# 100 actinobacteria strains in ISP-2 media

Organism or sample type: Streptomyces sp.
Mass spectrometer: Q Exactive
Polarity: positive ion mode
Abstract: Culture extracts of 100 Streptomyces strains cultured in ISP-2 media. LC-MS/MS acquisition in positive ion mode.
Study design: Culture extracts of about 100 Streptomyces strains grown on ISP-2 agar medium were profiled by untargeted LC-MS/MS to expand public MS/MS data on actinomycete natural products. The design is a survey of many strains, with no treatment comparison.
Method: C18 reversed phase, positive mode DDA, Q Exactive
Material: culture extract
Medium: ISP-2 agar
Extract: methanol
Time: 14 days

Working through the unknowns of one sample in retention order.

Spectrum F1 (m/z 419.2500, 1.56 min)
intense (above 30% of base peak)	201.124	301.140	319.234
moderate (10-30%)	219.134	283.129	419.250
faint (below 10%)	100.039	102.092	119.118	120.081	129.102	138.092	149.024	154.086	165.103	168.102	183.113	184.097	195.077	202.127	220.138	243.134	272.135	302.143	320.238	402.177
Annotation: [M+H]+ of C18H34N4O7; best candidate, uncertain: bisucaberin B, NCCCCCN(O)C(=O)CCC(=O)NCCCCCN(O)C(=O)CCC(=O)O. Confidence 0.60.
Peak assignments: 102.092 C5H12NO+; 119.118 C5H15N2O+; 154.086 C8H12NO2+; 165.103 C9H13N2O+; 219.134 C9H19N2O4+; 301.140 C13H21N2O6+; 319.234 C14H31N4O4+; 419.250 precursor
Chance of each structure for C18H34N4O7 [M+H]+: 0.60 bisucaberin B, NCCCCCN(O)C(=O)CCC(=O)NCCCCCN(O)C(=O)CCC(=O)O; 0.40 none of these

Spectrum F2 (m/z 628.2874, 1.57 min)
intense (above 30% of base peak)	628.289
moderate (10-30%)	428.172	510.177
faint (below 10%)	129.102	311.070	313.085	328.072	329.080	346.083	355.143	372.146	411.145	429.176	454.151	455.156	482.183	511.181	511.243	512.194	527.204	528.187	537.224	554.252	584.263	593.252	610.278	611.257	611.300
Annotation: Neutral losses: H2O to 610.278. Fragments with one fitting formula: 129.102 C6H13N2O+. Formula candidates: C32H42N3O10+ (95% of fragment height). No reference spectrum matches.

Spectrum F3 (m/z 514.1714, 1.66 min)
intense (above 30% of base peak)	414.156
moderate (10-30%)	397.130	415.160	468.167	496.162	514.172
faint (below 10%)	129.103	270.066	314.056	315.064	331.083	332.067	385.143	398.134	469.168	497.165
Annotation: Neutral losses: H2O to 496.162, CH2O2 to 468.167. Formula candidates: C27H27ClF2N3O3+ (96% of fragment height); C24H28ClF3N3O4+ (95% of fragment height); C23H28F3N3O5P+ (95% of fragment height). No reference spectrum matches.

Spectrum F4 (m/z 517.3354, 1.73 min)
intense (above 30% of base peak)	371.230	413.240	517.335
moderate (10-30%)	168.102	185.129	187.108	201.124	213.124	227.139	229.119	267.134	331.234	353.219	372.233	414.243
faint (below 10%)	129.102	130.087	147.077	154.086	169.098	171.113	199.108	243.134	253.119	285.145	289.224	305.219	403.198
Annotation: Ion C23H45N6O7+, likely [M+H]+ of C23H44N6O7; structure open. Confidence 0.78.
Peak assignments: 129.102 C6H13N2O+; 130.087 C6H12NO2+; 147.077 C5H11N2O3+; 154.086 C8H12NO2+; 168.102 C9H14NO2+; 169.098 C8H13N2O2+; 171.113 C8H15N2O2+; 185.129 C9H17N2O2+; 187.108 C8H15N2O3+; 199.108 C9H15N2O3+; 213.124 C10H17N2O3+; 227.139 C11H19N2O3+; 285.145 C13H21N2O5+; 289.224 C13H29N4O3+; 305.219 C13H29N4O4+; 331.234 C15H31N4O4+; 353.219 C17H29N4O4+; 371.230 C17H31N4O5+; 413.240 C19H33N4O6+; 517.335 precursor

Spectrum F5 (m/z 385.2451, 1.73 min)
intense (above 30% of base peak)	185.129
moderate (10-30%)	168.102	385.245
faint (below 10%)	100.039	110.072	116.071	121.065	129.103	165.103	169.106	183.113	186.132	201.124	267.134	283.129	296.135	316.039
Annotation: Ion C18H33N4O5+, likely [M+H]+ of C18H32N4O5; structure open. Confidence 0.81.
Peak assignments: 100.039 C4H6NO2+; 168.102 C9H14NO2+; 185.129 C9H17N2O2+; 283.129 C13H19N2O5+; 385.245 precursor

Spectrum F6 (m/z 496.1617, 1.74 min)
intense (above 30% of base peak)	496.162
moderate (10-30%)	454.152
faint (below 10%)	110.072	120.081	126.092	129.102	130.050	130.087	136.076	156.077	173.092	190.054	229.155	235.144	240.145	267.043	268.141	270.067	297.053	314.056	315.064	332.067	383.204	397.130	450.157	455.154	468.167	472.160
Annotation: Neutral losses: CO to 468.167, C2H2O to 454.152, CH2O2 to 450.157. Fragments with one fitting formula: 136.076 C8H10NO+, 130.087 C6H12NO2+, 130.050 C5H8NO3+, 129.102 C6H13N2O+, 126.092 C7H12NO+, 120.081 C8H10N+. Often a marker: 136.076 (tyrosine immonium), 120.081 (phenylalanine immonium); isomers are possible. No confident formula. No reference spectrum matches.

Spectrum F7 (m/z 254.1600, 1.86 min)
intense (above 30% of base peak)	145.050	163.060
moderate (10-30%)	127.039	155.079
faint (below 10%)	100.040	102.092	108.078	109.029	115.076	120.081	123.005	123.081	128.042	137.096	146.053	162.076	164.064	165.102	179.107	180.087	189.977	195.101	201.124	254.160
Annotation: Best ion formula, uncertain: C10H24NO6+. Some main peaks are unassigned, so the spectrum may be mixed.

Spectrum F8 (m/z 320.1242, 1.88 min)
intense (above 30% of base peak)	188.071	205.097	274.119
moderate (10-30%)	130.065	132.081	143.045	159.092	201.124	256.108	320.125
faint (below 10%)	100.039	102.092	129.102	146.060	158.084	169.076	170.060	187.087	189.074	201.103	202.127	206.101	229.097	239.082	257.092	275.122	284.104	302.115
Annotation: [M+H]+ of C15H17N3O5; a weak lead is NC(CC(=O)NC(Cc1c[nH]c2ccccc12)C(=O)O)C(=O)O or something close to it. Likely class: Carboxylic acids and derivatives. Confidence 0.52.
Peak assignments: 130.065 C9H8N+; 132.081 C9H10N+; 143.045 C5H7N2O3+; 146.060 C9H8NO+; 159.092 C10H11N2+; 187.087 C11H11N2O+; 188.071 C11H10NO2+; 205.097 C11H13N2O2+; 229.097 C13H13N2O2+ (C2H5NO3 lost); 256.108 C14H14N3O2+ (CH2O2 + H2O lost); 257.092 C14H13N2O3+ (CH5NO2 lost); 274.119 C14H16N3O3+ (CH2O2 lost); 284.104 C15H14N3O3+ (2 H2O lost); 302.115 C15H16N3O4+ (H2O lost); 320.125 precursor
Chance of each structure for C15H17N3O5 [M+H]+: 0.40 NC(CC(=O)NC(Cc1c[nH]c2ccccc12)C(=O)O)C(=O)O; 0.21 aspartyltryptophan, NC(CC(=O)O)C(=O)NC(Cc1c[nH]c2ccccc12)C(=O)O; 0.39 none of these

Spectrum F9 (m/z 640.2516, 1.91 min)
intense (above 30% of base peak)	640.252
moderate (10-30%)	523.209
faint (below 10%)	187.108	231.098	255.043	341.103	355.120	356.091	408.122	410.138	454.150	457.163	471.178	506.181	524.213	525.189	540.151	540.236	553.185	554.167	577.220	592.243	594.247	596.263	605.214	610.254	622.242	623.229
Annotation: Neutral losses: H2O to 622.242, H2O + NH3 to 605.214, CH2O2 to 594.247. Formula candidates: C32H38N3O11+ (96% of fragment height); C29H42N3O11S+ (100% of fragment height). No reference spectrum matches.

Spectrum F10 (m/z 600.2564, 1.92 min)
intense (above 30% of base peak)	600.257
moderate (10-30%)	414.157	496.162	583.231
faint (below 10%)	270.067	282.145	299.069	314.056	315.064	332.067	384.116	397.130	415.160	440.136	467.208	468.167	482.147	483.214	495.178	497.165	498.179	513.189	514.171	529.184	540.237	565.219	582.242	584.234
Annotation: Neutral losses: NH3 to 583.231. Formula candidates: C30H38N3O10+ (100% of fragment height). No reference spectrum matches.

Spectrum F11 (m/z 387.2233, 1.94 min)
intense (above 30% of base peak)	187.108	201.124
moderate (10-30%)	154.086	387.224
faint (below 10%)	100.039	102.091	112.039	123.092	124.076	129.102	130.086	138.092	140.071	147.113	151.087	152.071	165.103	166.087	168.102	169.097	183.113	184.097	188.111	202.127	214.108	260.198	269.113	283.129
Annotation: Likely Avaroferrin, O=C1CCC(=O)N(O)CCCCCNC(=O)CCC(=O)N(O)CCCCN1 (C17H30N4O6, [M+H]+). Likely class: Macrolactams. Confidence 0.72.
Peak assignments: 100.039 C4H6NO2+; 102.091 C5H12NO+; 129.102 C6H13N2O+; 140.071 C7H10NO2+; 147.113 C6H15N2O2+; 154.086 C8H12NO2+; 165.103 C9H13N2O+; 169.097 C8H13N2O2+; 183.113 C9H15N2O2+; 187.108 C8H15N2O3+; 283.129 C13H19N2O5+; 387.224 precursor
Chance of each structure for C17H30N4O6 [M+H]+: 0.72 Avaroferrin, O=C1CCC(=O)N(O)CCCCCNC(=O)CCC(=O)N(O)CCCCN1; 0.28 none of these

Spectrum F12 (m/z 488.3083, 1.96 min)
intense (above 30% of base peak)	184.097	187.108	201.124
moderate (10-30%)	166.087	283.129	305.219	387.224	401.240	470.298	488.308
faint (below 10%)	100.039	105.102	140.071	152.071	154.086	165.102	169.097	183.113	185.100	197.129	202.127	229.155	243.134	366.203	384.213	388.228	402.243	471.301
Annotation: Ion C22H42N5O7+, likely [M+H]+ of C22H41N5O7; structure open. Confidence 0.88.
Peak assignments: 105.102 C4H13N2O+; 152.071 C8H10NO2+; 154.086 C8H12NO2+; 165.102 C9H13N2O+; 166.087 C9H12NO2+; 183.113 C9H15N2O2+; 184.097 C9H14NO3+; 187.108 C8H15N2O3+; 283.129 C13H19N2O5+; 305.219 C13H29N4O4+; 387.224 C17H31N4O6+; 401.240 C18H33N4O6+ (C4H9NO lost); 470.298 C22H40N5O6+ (H2O lost); 488.308 precursor
Chance of each structure for C22H41N5O7 [M+H]+: 0.15 NCCCCN(O)C(=O)CCC(=O)NCCCCCN(O)C(=O)CCC(=O)NCCCCC=O (in silico); 0.85 none of these

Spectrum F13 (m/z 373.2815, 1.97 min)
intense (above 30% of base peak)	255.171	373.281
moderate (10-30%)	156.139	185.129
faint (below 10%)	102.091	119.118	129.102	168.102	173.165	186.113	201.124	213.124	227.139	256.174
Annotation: [M+H]+ of C18H36N4O4; a weak lead is Lys-Ile-Leu, CCC(C)C(NC(=O)C(N)CCCCN)C(=O)NC(CC(C)C)C(=O)O or something close to it. A better scan would help confirm this. Confidence 0.50.
Peak assignments: 156.139 C9H18NO+; 185.129 C9H17N2O2+; 227.139 C11H19N2O3+; 255.171 C13H23N2O3+; 373.281 precursor

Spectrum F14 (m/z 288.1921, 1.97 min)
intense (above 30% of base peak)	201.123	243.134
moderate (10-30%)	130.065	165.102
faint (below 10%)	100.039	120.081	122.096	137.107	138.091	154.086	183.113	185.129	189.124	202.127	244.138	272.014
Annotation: Ion C13H26N3O4+, likely [M+H]+ of C13H25N3O4; structure open. A better scan would help confirm this. Confidence 0.86.
Peak assignments: 100.039 C4H6NO2+; 130.065 C9H8N+; 154.086 C8H12NO2+; 243.134 C11H19N2O4+ (C2H7N lost)
Chance of each structure for C13H25N3O4 [M+H]+: 0.13 Val-Gly-Ile, CCC(C)C(NC(=O)CNC(=O)C(N)C(C)C)C(=O)O; 0.04 Val-Gly-Leu, CC(C)CC(NC(=O)CNC(=O)C(N)C(C)C)C(=O)O; 0.83 none of these

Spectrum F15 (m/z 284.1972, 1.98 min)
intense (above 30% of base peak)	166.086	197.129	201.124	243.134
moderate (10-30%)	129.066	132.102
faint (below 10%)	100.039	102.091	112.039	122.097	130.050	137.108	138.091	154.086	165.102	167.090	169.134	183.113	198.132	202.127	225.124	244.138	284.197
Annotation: Fragments with one fitting formula: 165.102 C9H13N2O+, 154.086 C8H12NO2+, 132.102 C6H14NO2+, 129.066 C5H9N2O2+, 100.039 C4H6NO2+. Formula candidates: C14H26N3O3+ (79% of fragment height). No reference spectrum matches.

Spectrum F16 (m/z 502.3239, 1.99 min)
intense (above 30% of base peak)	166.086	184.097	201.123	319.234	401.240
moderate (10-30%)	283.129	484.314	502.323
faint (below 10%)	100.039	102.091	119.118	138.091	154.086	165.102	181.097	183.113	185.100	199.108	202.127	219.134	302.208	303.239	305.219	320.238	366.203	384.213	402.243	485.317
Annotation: Likely NCCCCCN(O)C(=O)CCC(=O)NCCCCCN(O)C(=O)CCC(=O)NCCCCC=O (C23H43N5O7, [M+H]+). Confidence 0.71.
Peak assignments: 100.039 C4H6NO2+; 154.086 C8H12NO2+; 165.102 C9H13N2O+; 166.086 C9H12NO2+; 183.113 C9H15N2O2+; 184.097 C9H14NO3+; 283.129 C13H19N2O5+; 319.234 C14H31N4O4+; 384.213 C18H30N3O6+; 401.240 C18H33N4O6+; 484.314 C23H42N5O6+ (H2O lost); 502.323 precursor
Chance of each structure for C23H43N5O7 [M+H]+: 0.71 NCCCCCN(O)C(=O)CCC(=O)NCCCCCN(O)C(=O)CCC(=O)NCCCCC=O; 0.29 none of these

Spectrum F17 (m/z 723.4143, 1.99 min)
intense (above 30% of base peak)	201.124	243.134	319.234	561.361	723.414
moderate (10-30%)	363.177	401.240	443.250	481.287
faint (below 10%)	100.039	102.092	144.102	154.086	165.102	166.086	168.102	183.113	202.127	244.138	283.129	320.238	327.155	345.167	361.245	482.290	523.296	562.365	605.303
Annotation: [M+H]+ of C31H58N6O13; a weak lead is CC(=O)N(O)CCCCCNC(=O)CCC(=O)N(O)CCCCCNC(=O)CCC(=O)N(O)CCCCCNCC1(O)OC(CO)C(O)C1O or something close to it. Confidence 0.51.
Peak assignments: 144.102 C7H14NO2+; 183.113 C9H15N2O2+; 319.234 C14H31N4O4+; 361.245 C16H33N4O5+; 481.287 C20H41N4O9+; 561.361 C25H49N6O8+; 723.414 precursor
Chance of each structure for C31H58N6O13 [M+H]+: 0.18 CC(=O)N(O)CCCCCNC(=O)CCC(=O)N(O)CCCCCNC(=O)CCC(=O)N(O)CCCCCNCC1(O)OC(CO)C(O)C1O; 0.82 none of these

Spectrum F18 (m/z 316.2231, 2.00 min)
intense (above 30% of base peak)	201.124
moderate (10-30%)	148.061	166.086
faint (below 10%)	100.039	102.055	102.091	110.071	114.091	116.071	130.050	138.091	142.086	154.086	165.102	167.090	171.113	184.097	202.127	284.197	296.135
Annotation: Fragments with one fitting formula: 142.086 C7H12NO2+. Formula candidates: C15H30N3O4+ (92% of fragment height). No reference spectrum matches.

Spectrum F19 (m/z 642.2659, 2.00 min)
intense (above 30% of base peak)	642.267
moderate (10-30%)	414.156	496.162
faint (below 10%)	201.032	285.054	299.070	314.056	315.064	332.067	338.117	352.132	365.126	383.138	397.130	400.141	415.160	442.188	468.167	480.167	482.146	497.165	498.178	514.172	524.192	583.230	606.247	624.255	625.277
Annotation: Neutral losses: H2O to 624.255. Formula candidates: C32H40N3O11+ (97% of fragment height). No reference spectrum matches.
